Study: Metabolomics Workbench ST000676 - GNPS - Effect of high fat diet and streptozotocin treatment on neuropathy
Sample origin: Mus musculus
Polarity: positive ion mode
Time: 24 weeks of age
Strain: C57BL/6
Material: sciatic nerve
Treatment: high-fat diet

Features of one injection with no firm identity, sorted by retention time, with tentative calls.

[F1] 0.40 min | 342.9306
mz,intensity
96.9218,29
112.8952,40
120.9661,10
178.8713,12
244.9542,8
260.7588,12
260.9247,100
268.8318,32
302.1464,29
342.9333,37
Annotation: Reads as inorganic or metal-containing ion. Estimated probability 0.80.

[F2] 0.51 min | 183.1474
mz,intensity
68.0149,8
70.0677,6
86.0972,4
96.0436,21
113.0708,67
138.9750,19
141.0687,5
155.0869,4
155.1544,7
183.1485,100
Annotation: Low-mass fragments fit 155.1544 C9H19N2+, 113.0708 C5H9N2O+. No confident formula. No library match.

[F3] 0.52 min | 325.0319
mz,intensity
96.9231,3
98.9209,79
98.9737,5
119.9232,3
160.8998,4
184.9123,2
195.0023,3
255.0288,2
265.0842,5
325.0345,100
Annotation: Reads as inorganic or metal-containing ion. Estimated probability 0.65.
